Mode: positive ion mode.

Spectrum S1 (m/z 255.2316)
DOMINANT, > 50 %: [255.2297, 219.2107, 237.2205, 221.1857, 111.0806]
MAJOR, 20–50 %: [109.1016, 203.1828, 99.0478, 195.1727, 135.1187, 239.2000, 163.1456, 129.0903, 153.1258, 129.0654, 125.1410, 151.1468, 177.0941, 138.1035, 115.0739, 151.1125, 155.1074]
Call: Ion formula C16H31O2+; adduct and structure open. Retention 6.0 min.

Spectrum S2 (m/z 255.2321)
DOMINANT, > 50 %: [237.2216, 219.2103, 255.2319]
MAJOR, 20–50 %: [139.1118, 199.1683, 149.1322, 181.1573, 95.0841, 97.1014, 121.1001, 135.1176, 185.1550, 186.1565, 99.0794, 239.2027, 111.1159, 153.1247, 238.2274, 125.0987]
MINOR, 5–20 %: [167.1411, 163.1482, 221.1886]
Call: Ion C16H31O2+, likely [M+H]+ of C16H30O2; structure open. Retention 6.0 min.

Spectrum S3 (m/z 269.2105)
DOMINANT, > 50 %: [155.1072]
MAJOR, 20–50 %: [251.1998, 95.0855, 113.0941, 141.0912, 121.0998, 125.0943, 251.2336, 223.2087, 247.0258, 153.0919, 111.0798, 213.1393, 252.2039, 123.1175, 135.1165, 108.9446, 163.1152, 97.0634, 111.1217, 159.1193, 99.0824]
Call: Ion formula C16H29O3+; adduct and structure open. Some main peaks are unassigned, so the spectrum may be mixed. Retention 6.1 min.

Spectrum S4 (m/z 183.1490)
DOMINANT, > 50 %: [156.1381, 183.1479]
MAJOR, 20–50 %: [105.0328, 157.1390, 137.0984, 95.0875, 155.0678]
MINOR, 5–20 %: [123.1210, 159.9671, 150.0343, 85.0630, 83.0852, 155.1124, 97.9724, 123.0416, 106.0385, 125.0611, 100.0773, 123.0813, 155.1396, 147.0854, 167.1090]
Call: Tentative composition C10H19N2O+. Some main peaks are unassigned, so the spectrum may be mixed. Retention 6.1 min.

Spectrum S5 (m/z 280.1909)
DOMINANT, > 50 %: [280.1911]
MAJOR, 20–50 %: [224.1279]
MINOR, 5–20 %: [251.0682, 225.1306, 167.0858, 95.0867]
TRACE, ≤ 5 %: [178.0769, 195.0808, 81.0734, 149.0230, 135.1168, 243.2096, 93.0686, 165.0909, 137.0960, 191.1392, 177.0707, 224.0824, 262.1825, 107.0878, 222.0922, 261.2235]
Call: Ion C16H26NO3+, likely [M+H]+ of C16H25NO3; structure open. Estimated probability 0.82. Retention 6.2 min.
Assigned peaks: m/z 280.1911 C16H26NO3+ (precursor); m/z 224.1279 C12H18NO3+; m/z 167.0858 C13H11+; m/z 165.0909 C10H13O2+; m/z 149.0230 C8H5O3+; m/z 137.0960 C9H13O+; m/z 135.1168 C10H15+

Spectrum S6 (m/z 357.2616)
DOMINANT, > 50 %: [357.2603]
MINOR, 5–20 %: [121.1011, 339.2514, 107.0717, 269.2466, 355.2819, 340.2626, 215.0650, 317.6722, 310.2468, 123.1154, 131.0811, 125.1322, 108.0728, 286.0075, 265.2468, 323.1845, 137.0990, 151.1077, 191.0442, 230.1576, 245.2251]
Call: Tentative composition C18H38NaO5+. Another ion of the same compound would help confirm this. Retention 6.2 min.

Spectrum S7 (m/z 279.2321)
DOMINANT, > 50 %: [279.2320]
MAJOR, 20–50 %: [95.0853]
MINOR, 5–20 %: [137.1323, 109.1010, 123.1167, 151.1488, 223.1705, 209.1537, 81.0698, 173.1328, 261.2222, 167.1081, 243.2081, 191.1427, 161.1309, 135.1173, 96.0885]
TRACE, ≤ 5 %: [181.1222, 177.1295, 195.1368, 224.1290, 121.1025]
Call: Likely the lipid FA 18:3 (C18H30O2, [M+H]+). Estimated probability 0.79. Retention 6.2 min.
Assigned peaks: m/z 279.2320 C18H31O2+ (precursor); m/z 261.2222 C18H29O+; m/z 223.1705 C14H23O2+; m/z 209.1537 C13H21O2+; m/z 195.1368 C12H19O2+; m/z 191.1427 C13H19O+; m/z 181.1222 C11H17O2+; m/z 151.1488 C11H19+; m/z 137.1323 C10H17+; m/z 135.1173 C10H15+; m/z 123.1167 C9H15+; m/z 109.1010 C8H13+; m/z 95.0853 C7H11+; m/z 81.0698 C6H9+

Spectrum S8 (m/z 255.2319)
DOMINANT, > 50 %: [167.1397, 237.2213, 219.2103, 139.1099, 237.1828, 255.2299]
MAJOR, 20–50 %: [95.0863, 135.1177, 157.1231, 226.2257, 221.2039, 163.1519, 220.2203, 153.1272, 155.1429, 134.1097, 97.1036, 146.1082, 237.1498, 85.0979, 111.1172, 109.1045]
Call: Ion formula C16H31O2+; adduct and structure open. Some main peaks are unassigned, so the spectrum may be mixed. Retention 6.2 min.

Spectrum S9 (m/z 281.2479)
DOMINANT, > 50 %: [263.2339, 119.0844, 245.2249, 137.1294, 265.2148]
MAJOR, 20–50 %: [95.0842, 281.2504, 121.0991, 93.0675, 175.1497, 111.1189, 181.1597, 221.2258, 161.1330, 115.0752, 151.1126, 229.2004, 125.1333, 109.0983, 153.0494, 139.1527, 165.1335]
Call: Ion formula C18H33O2+; adduct and structure open. Some main peaks are unassigned, so the spectrum may be mixed. Retention 6.4 min.

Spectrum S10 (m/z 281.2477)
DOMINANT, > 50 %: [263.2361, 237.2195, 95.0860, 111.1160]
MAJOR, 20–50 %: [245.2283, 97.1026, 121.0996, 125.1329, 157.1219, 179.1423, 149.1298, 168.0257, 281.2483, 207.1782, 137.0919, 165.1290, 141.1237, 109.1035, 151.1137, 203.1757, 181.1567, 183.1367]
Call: Ion formula C18H33O2+; adduct and structure open. A better scan would help confirm this. Retention 6.4 min.

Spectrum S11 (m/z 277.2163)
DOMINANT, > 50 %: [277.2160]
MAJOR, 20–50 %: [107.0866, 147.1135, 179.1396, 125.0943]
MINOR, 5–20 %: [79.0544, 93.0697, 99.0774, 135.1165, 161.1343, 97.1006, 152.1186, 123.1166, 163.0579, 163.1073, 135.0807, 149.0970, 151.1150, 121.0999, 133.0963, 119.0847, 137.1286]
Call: Ion formula C18H29O2+; adduct and structure open. Some main peaks are unassigned, so the spectrum may be mixed. Retention 6.4 min.

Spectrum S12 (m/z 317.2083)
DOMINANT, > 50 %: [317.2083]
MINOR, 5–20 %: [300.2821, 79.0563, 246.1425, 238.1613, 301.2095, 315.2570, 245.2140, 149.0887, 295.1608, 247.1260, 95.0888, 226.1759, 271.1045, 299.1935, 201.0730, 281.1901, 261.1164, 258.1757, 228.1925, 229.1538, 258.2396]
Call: Ion formula C18H30NaO3+; adduct and structure open. Another ion of the same compound would help confirm this. Some main peaks are unassigned, so the spectrum may be mixed. Retention 6.5 min.

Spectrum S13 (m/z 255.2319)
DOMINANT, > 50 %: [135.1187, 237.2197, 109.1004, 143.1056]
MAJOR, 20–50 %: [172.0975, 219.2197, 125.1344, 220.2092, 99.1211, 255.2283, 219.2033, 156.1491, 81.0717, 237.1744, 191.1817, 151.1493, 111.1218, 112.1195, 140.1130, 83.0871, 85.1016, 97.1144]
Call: Ion formula C16H31O2+; adduct and structure open. Some main peaks are unassigned, so the spectrum may be mixed. Retention 6.5 min.

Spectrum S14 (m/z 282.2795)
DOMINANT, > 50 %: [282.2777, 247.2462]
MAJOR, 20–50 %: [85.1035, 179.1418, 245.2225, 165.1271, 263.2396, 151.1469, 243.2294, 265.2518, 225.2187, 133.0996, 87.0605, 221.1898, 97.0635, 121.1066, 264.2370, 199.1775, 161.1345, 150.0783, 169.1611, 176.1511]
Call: Tentative composition C18H36NO+. Some main peaks are unassigned, so the spectrum may be mixed. Retention 7.6 min.

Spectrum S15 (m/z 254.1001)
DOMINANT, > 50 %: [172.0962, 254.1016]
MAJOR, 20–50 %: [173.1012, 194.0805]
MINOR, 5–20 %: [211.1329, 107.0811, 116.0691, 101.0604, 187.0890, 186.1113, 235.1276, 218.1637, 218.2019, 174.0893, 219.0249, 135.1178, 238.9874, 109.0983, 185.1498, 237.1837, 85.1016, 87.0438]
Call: Tentative composition C10H17NNaO5+. Retention 8.2 min.

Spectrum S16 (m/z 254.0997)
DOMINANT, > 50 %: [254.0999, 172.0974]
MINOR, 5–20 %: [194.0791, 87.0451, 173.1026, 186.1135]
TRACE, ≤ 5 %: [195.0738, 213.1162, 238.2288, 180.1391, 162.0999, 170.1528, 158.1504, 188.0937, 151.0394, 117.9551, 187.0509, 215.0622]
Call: Ion C10H17NNaO5+, likely [M+Na]+ of C10H17NO5; structure open. Class: Carboxylic acids and derivatives. A better scan would help confirm this. Estimated probability 0.81. Retention 8.8 min.
Assigned peaks: m/z 254.0999 C10H17NNaO5+ (precursor); m/z 194.0791 C8H13NNaO3+; m/z 186.1135 C9H16NO3+; m/z 172.0974 C8H14NO3+; m/z 151.0394 C8H7O3+; m/z 87.0451 C4H7O2+
Candidates for C10H17NO5 [M+Na]+, with the chance of each: 47% 2-[acetyl(2-acetyloxyethyl)amino]ethyl acetate, CC(=O)OCCN(CCOC(C)=O)C(C)=O; 53% other

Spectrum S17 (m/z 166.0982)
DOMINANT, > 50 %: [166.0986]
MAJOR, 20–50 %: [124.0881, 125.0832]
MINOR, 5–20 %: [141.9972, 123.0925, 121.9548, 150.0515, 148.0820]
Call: Tentative composition C8H12N3O+. A better scan would help confirm this. Retention 9.1 min.

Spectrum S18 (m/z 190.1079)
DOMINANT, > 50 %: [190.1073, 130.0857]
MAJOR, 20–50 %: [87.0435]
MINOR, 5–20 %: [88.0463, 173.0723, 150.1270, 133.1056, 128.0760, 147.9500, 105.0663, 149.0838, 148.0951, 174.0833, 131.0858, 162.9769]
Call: Tentative composition C8H16NO4+. Retention 9.2 min.

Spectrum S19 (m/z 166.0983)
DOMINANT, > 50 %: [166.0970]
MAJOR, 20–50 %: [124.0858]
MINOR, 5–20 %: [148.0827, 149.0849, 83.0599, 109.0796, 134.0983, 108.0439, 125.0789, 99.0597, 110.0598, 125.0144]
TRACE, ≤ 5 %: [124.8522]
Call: Tentative composition C8H12N3O+. A better scan would help confirm this. Retention 9.2 min.

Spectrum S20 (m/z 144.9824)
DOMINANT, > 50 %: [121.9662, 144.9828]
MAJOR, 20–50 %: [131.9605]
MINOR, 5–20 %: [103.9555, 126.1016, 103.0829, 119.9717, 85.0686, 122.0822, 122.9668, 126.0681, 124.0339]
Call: Likely inorganic or metal-containing ion. Estimated probability 0.80. Retention 9.2 min.

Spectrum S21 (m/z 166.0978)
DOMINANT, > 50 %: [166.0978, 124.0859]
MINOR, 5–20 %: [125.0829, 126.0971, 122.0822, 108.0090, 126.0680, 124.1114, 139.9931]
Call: Ion C8H12N3O+, likely [M+H]+ of C8H11N3O; structure open. A better scan would help confirm this. Estimated probability 0.76. Retention 9.2 min.
Assigned peaks: m/z 166.0978 C8H12N3O+ (precursor); m/z 124.0859 C6H10N3+
Candidates for C8H11N3O [M+H]+, with the chance of each: 25% N-(4,6-dimethylpyrimidin-2-yl)acetamide, CC(=O)Nc1nc(C)cc(C)n1; 4% N-(2,4-diaminophenyl)acetamide, CC(=O)Nc1ccc(N)cc1N; 71% other

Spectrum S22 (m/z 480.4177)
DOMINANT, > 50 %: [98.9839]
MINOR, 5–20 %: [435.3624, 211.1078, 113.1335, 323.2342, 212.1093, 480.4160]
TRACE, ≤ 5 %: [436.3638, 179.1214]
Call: Tentative composition C26H59NO4P+. Estimated probability 0.54. Retention 9.3 min.
Assigned peaks: m/z 480.4160 C26H59NO4P+ (precursor); m/z 435.3624 C24H52O4P+; m/z 323.2342 C16H36O4P+; m/z 113.1335 C8H17+; m/z 98.9839 H4O4P+

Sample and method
Source: Homo sapiens
Instrument: maXis
Material: house floor surface swab
Title: Amazon urbanization skin and environmental samples
